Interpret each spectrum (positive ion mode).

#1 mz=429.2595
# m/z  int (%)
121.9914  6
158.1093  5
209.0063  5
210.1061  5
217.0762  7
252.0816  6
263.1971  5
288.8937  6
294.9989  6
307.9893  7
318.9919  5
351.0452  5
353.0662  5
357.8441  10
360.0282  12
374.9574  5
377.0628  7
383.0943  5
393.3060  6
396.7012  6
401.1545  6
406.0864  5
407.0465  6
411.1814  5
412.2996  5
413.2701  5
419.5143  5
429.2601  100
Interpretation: The ion is C24H38NaO5+. This ion alone may not settle the call. tR 3.8 min.

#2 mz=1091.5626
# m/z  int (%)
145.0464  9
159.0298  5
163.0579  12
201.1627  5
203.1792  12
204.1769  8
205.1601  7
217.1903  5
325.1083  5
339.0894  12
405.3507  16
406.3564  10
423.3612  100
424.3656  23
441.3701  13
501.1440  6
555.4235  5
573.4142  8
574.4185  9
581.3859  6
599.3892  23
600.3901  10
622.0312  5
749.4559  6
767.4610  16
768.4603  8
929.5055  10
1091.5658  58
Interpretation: Main product ions: 441.3701 C30H49O2+, 423.3612 C30H47O+, 405.3507 C30H45+, 205.1601 C14H21O+, 203.1792 C15H23+, 159.0298 C6H7O5+. [M+H]+ of C53H86O23; a weak lead is CC1(C)CC2C3=CCC4C5(C)CCC(OC6OC(C(=O)O)C(O)C(O)C6OC6OC(CO)C(O)C(O)C6OC6OC(CO)C(O)C(O)C6O)C(C)(CO)C5CCC4(C)C3(C)CCC2(C)CC1OC1OCC(O)C(O)C1O or something close to it. tR 3.8 min.

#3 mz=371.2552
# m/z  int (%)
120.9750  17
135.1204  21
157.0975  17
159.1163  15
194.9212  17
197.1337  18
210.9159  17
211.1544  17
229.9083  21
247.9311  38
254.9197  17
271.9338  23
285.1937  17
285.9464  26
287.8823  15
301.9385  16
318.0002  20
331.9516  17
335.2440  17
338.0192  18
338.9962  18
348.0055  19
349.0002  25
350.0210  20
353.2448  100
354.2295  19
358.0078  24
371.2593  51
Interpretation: The ion is C24H35O3+. A better scan would help confirm this. Much of the strong signal is not assigned to this ion. tR 3.9 min.

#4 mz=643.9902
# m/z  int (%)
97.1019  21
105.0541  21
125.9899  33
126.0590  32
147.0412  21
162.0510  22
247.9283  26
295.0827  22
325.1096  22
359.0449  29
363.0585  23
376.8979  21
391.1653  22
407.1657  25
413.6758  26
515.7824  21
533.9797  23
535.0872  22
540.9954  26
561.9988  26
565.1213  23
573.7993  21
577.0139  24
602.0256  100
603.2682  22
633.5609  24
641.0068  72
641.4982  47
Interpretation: Low-mass fragments fit 105.0541 C4H9O3+, 97.1019 C7H13+. tR 3.9 min.

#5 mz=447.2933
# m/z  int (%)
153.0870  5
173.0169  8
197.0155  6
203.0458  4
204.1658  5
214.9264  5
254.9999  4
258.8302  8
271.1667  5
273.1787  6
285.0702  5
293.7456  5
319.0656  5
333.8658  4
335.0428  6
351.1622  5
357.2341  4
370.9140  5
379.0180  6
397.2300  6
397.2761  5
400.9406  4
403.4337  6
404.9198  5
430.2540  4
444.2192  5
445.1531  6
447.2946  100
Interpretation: Tentative composition C21H44NaO8+. This ion alone may not settle the call. tR 3.9 min.

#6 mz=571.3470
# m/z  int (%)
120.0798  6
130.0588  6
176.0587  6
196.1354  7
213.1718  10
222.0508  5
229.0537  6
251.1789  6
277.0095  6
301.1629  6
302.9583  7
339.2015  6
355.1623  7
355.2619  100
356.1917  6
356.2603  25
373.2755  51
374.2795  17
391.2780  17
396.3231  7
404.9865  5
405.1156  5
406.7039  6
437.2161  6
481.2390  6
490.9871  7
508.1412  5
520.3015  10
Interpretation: Tentative composition C30H51O10+. Much of the strong signal is not assigned to this ion. tR 4.1 min.

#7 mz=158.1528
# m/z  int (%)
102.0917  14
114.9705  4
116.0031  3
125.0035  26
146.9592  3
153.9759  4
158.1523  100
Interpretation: Tentative composition C9H20NO+. tR 4.2 min.

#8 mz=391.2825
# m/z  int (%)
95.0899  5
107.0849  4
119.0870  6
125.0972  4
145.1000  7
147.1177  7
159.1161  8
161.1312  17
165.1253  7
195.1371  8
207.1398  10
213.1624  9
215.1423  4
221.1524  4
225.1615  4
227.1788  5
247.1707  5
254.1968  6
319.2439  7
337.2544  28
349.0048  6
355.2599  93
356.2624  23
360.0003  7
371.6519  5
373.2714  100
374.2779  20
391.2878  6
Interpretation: [M+H]+ of C24H38O4; a weak lead is 3a,7k-chenodeoxy-cholic-acid, CC(CCC(=O)O)C1CCC2C3C(=O)CC4CC(O)CCC4(C)C3CCC12C or something close to it. Likely class: Steroids and steroid derivatives. tR 4.2 min.
Candidates, with the chance of each: 3a,7k-chenodeoxy-cholic-acid, CC(CCC(=O)O)C1CCC2C3C(=O)CC4CC(O)CCC4(C)C3CCC12C as [M+H]+ (0.29); 3beta-Hydroxy-11-oxo-5beta-cholan-24-oic Acid, CC(CCC(=O)O)C1CCC2C3CCC4CC(O)CCC4(C)C3C(=O)CC12C as [M+H]+ (0.09); CC(CCC(=O)O)C1CCC2C3CC(=O)C4CC(O)CCC4(C)C3CCC12C as [M+H]+ (0.08); 6a,12a-Dihydroxylithocholic acid, CC(CCC(=O)O)C1CCC2C3CC(O)C4CC(O)CCC4(C)C3CC(O)C12C as [M+H-H2O]+ (0.05); CC(CCC(=O)O)C1CCC2C3CCC4CCCCC4(C)C3C(=O)C(O)C12C as [M+H]+ (0.03); none of these (0.46)

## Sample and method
Sample origin: Homo sapiens
Instrument: impact
Time: day 24
Clinical group: healthy
Extract: ethanol-water (9:1)
Method: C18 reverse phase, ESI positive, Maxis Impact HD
Material: feces
Dataset: Malawi Legume Study
